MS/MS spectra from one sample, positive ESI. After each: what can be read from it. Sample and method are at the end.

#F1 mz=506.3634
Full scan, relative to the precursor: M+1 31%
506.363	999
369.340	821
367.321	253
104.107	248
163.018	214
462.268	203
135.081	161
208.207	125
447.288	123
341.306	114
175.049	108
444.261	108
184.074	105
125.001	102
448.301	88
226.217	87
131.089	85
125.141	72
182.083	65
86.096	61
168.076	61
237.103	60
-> Best ion formula, uncertain: C26H53NO6P+. This scan alone may not settle the call. (p = 0.81). Retention 7.4 min.
Assigned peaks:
- 86.096 = C5H12N+
- 104.107 = C5H14NO+
- 125.001 = C2H6O4P+
- 135.081 = C9H11O+
- 182.083 = C9H12NO3+
- 184.074 = C5H15NO4P+
- 208.207 = C14H26N+
- 226.217 = C14H28NO+
- 341.306 = C21H41O3+
- 367.321 = C23H43O3+
- 369.340 = C23H45O3+
- 447.288 = C23H44O6P+ (C3H9N lost)
- 506.363 = precursor

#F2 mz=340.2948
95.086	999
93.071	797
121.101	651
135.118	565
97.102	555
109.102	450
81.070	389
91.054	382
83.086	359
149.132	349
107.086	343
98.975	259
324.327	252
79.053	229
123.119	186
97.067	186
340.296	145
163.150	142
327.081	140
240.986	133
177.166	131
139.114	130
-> Ion formula C21H39O3+; adduct and structure open. What was isolated is the M+1 isotope of that ion. (p = 0.97). Retention 7.5 min.

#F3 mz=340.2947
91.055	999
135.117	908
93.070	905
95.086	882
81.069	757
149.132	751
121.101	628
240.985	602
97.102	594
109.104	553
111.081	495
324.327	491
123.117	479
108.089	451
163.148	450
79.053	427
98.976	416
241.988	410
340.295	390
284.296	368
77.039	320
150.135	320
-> Ion formula C21H39O3+; adduct and structure open. What was isolated is the M+1 isotope of that ion. Retention 7.5 min.

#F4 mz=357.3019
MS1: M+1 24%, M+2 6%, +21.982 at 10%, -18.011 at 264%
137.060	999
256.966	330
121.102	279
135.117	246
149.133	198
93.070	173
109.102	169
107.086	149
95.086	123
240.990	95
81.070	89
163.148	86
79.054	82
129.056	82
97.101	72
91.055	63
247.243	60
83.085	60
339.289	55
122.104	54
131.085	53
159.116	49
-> Tentatively the lipid MG 18:1 (C21H40O4, [M+H]+). (p = 0.57). Retention 7.5 min.
Assigned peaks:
- 79.054 = C6H7+
- 81.070 = C6H9+
- 83.085 = C6H11+
- 91.055 = C7H7+
- 93.070 = C7H9+
- 95.086 = C7H11+
- 97.101 = C7H13+
- 107.086 = C8H11+
- 109.102 = C8H13+
- 121.102 = C9H13+
- 129.056 = C6H9O3+
- 131.085 = C10H11+
- 135.117 = C10H15+
- 137.060 = C8H9O2+
- 149.133 = C11H17+
- 163.148 = C12H19+
- 247.243 = C18H31+
- 339.289 = C21H39O3+ (H2O lost)

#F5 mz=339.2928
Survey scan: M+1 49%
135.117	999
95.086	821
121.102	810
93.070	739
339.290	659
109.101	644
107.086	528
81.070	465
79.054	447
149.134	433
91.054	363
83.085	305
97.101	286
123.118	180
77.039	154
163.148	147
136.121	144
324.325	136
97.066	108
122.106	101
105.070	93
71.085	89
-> C21H39O3+; most likely C21H40O4 as [M+H-H2O]+. No structure assigned. Class: Glycerolipids. (p = 0.83). Retention 7.5 min.
Assigned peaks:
- 71.085 = C5H11+
- 77.039 = C6H5+
- 79.054 = C6H7+
- 81.070 = C6H9+
- 83.085 = C6H11+
- 91.054 = C7H7+
- 93.070 = C7H9+
- 95.086 = C7H11+
- 97.101 = C7H13+
- 105.070 = C8H9+
- 107.086 = C8H11+
- 109.101 = C8H13+
- 121.102 = C9H13+
- 123.118 = C9H15+
- 135.117 = C10H15+
- 149.134 = C11H17+
- 163.148 = C12H19+
- 339.290 = precursor

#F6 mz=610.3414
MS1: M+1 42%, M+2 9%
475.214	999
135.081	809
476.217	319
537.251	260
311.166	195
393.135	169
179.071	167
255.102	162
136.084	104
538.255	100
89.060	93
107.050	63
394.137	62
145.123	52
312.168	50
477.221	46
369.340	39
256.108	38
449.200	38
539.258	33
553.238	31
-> Low-mass fragments fit 107.050 C7H7O+, 89.060 C4H9O2+. Retention 7.4 min.

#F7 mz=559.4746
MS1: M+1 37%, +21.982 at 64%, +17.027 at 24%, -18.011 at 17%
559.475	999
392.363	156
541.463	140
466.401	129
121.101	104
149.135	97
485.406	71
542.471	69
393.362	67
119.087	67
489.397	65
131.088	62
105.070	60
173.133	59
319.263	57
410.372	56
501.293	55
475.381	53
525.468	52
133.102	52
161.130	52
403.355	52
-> Best ion formula, uncertain: C36H63O4+. (p = 0.62). Retention 7.6 min.
Assigned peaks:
- 105.070 = C8H9+
- 121.101 = C9H13+
- 133.102 = C10H13+
- 173.133 = C13H17+
- 319.263 = C21H35O2+
- 475.381 = C30H51O4+ (C6H12 lost)
- 489.397 = C31H53O4+ (C5H10 lost)
- 541.463 = C36H61O3+ (H2O lost)
- 542.471 = C36H62O3+•
- 559.475 = precursor

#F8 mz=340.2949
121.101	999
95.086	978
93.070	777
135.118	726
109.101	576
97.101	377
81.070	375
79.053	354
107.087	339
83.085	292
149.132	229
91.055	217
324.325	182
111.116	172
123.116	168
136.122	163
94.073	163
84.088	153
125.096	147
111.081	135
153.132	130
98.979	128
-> Ion formula C21H39O3+; adduct and structure open. What was isolated is the M+1 isotope of that ion. (p = 0.97). Retention 7.5 min.

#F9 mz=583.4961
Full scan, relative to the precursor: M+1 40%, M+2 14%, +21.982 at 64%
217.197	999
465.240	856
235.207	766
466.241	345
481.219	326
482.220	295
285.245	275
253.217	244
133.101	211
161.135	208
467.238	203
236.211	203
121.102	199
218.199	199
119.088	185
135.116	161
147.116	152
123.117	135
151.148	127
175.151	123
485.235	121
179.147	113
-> Low-mass fragments fit 151.148 C11H19+, 123.117 C9H15+, 121.102 C9H13+. Retention 7.5 min.

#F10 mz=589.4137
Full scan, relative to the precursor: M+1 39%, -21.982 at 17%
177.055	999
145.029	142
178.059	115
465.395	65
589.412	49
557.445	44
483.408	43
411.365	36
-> C35H57O7+; most likely C35H56O7 as [M+H]+. No structure assigned. (p = 0.73). Retention 7.6 min.
Assigned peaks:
- 145.029 = C9H5O2+
- 177.055 = C10H9O3+
- 465.395 = C29H53O4+
- 589.412 = precursor
Chance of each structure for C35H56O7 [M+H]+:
- COc1cc(C=CC(=O)OCC2COC(=O)CCCCCCCCCCCCCCCCCCCCCO2)ccc1O 40%
- something else 60%

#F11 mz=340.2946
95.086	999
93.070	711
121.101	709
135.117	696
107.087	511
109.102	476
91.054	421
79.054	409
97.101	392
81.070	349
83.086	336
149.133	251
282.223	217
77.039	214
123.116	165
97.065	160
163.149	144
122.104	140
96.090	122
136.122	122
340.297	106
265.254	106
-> Likely the lipid MG 18:1 (C21H40O4, [M+H-H2O]+). What was isolated is the M+1 isotope of that ion. (p = 0.81). Retention 7.4 min.

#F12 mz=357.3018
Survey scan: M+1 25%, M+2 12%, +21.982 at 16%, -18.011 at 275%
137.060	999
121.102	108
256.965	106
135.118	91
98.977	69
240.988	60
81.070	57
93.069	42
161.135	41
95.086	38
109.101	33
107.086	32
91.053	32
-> Tentatively the lipid MG 18:1 (C21H40O4, [M+H]+). (p = 0.58). Retention 7.6 min.
Assigned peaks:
- 81.070 = C6H9+
- 121.102 = C9H13+
- 135.118 = C10H15+
- 137.060 = C8H9O2+

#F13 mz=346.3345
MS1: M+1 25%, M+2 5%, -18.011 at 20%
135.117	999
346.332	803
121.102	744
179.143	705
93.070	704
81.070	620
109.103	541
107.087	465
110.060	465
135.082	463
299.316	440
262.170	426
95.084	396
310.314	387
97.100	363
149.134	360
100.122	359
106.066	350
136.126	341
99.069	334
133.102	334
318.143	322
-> Ranked ion formulas (unconfirmed): C20H44NO3+, score 0.47. Low-mass fragments fit 135.117 C10H15+, 135.082 C9H11O+, 133.102 C10H13+, 121.102 C9H13+, 106.066 C7H8N+, 93.070 C7H9+, 81.070 C6H9+. Retention 7.5 min.

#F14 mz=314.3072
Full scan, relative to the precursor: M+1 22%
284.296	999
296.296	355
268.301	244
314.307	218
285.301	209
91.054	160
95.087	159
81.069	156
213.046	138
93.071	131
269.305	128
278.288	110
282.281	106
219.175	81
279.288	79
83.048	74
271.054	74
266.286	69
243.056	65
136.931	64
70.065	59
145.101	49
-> C19H40NO2+; most likely C19H39NO2 as [M+H]+. No structure assigned. (p = 0.78). Retention 7.5 min.
Assigned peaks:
- 70.065 = C4H8N+
- 81.069 = C6H9+
- 91.054 = C7H7+
- 93.071 = C7H9+
- 95.087 = C7H11+
- 266.286 = C18H36N+ (CH4O2 lost)
- 268.301 = C18H38N+ (CH2O2 lost)
- 282.281 = C18H36NO+ (CH4O lost)
- 284.296 = C18H38NO+ (CH2O lost)
- 296.296 = C19H38NO+ (H2O lost)
- 314.307 = precursor

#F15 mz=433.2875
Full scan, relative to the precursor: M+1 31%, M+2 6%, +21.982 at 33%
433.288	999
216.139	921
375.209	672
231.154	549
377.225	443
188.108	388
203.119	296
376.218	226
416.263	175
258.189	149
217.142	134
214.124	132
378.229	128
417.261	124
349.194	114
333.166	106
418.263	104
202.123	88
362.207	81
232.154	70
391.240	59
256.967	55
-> [M+H]+ of C28H36N2O2, probably CCOc1ccc2c(c1)C(C)=CC(C)(C)N2c1cc(OCC)cc2c1NC(C)(C)C=C2C. Class: Quinolines and derivatives. (p = 0.71). Retention 7.5 min.
Assigned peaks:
- 188.108 = C12H14NO+
- 202.123 = C13H16NO+
- 203.119 = C12H15N2O+
- 214.124 = C14H16NO+
- 216.139 = C14H18NO+
- 349.194 = C22H25N2O2+ (C6H12 lost)
- 375.209 = C24H27N2O2+ (C4H10 lost)
- 376.218 = C24H28N2O2+•
- 377.225 = C24H29N2O2+ (C4H8 lost)
- 391.240 = C25H31N2O2+ (C3H6 lost)
- 418.263 = C27H34N2O2+•
- 433.288 = precursor
Chance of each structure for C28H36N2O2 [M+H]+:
- CCOc1ccc2c(c1)C(C)=CC(C)(C)N2c1cc(OCC)cc2c1NC(C)(C)C=C2C 71%
- something else 29%

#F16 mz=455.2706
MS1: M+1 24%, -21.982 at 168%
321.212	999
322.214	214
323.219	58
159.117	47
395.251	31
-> [M+Na]+ of C28H36N2O2; best candidate, uncertain: CCOc1ccc2c(c1)C(C)=CC(C)(C)N2c1cc(OCC)cc2c1NC(C)(C)C=C2C. This ion alone may not settle the call. (p = 0.67). Retention 7.5 min.
Assigned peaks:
- 159.117 = C12H15+
- 321.212 = C22H27NO+•

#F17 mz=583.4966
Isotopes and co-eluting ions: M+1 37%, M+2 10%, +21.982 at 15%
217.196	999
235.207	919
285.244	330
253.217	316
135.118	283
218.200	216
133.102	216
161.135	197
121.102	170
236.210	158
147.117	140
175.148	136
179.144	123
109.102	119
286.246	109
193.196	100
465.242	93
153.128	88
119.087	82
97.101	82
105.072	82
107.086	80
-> Ranked ion formulas (unconfirmed): C35H67O6+, score 0.81. If right, neutral C35H66O6, [M+H]+. If C35H67O6+: fragment formulas: 285.244 C17H33O3+, 253.217 C16H29O2+, 235.207 C16H27O+, 217.196 C16H25+, 193.196 C14H25+, 179.144 C12H19O+, 175.148 C13H19+, 153.128 C10H17O+, 147.117 C11H15+, 135.118 C10H15+, 133.102 C10H13+, 121.102 C9H13+, 119.087 C9H11+, 109.102 C8H13+, 107.086 C8H11+, 97.101 C7H13+. Retention 7.5 min.

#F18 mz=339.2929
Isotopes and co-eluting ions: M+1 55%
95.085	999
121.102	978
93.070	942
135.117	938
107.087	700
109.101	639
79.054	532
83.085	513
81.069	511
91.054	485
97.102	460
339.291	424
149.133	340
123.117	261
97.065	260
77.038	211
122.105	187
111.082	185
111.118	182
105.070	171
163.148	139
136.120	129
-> Low-mass fragments fit 135.117 C10H15+, 123.117 C9H15+, 121.102 C9H13+, 111.118 C8H15+, 111.082 C7H11O+, 109.101 C8H13+, 107.087 C8H11+, 105.070 C8H9+, 97.102 C7H13+, 95.085 C7H11+, 93.070 C7H9+, 91.054 C7H7+, 83.085 C6H11+. Commonly read as 91.054 (benzyl or tropylium), though other structures fit. Retention 7.4 min.

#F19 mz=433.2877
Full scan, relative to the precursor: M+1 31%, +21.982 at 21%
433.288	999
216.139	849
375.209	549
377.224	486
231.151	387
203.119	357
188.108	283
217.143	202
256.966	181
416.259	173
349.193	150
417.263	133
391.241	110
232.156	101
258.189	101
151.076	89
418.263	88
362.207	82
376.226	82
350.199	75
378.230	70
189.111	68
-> [M+H]+ of C28H36N2O2, probably CCOc1ccc2c(c1)C(C)=CC(C)(C)N2c1cc(OCC)cc2c1NC(C)(C)C=C2C. Class: Quinolines and derivatives. (p = 0.71). Retention 7.6 min.
Assigned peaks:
- 151.076 = C9H11O2+
- 188.108 = C12H14NO+
- 203.119 = C12H15N2O+
- 216.139 = C14H18NO+
- 231.151 = C14H19N2O+
- 349.193 = C22H25N2O2+ (C6H12 lost)
- 375.209 = C24H27N2O2+ (C4H10 lost)
- 377.224 = C24H29N2O2+ (C4H8 lost)
- 391.241 = C25H31N2O2+ (C3H6 lost)
- 416.259 = C28H34NO2+ (NH3 lost)
- 418.263 = C27H34N2O2+•
- 433.288 = precursor
Chance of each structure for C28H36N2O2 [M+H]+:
- CCOc1ccc2c(c1)C(C)=CC(C)(C)N2c1cc(OCC)cc2c1NC(C)(C)C=C2C 71%
- something else 29%

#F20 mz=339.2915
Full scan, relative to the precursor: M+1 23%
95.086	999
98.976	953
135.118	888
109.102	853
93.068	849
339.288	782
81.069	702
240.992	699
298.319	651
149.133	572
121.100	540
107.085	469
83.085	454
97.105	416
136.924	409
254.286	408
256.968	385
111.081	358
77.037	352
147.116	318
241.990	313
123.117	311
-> Low-mass fragments fit 149.133 C11H17+, 135.118 C10H15+, 123.117 C9H15+, 111.081 C7H11O+, 109.102 C8H13+, 95.086 C7H11+, 83.085 C6H11+. Retention 7.5 min.

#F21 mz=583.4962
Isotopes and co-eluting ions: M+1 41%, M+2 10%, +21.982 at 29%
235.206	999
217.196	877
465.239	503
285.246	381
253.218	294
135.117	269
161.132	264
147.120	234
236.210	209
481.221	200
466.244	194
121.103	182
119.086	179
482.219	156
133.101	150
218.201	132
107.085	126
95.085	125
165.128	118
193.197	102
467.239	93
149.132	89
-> Low-mass fragments fit 161.132 C12H17+, 135.117 C10H15+, 121.103 C9H13+, 119.086 C9H11+, 95.085 C7H11+. Retention 7.5 min.

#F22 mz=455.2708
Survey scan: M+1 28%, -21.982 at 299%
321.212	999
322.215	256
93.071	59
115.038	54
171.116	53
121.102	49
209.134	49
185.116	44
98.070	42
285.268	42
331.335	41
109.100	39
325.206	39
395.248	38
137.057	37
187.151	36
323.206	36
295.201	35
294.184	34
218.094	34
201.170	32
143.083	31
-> [M+Na]+ of C28H36N2O2; best candidate, uncertain: CCOc1ccc2c(c1)C(C)=CC(C)(C)N2c1cc(OCC)cc2c1NC(C)(C)C=C2C. This ion alone may not settle the call. (p = 0.67). Retention 7.6 min.
Assigned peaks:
- 93.071 = C7H9+
- 121.102 = C9H13+
- 171.116 = C13H15+
- 209.134 = C16H17+
- 321.212 = C22H27NO+•
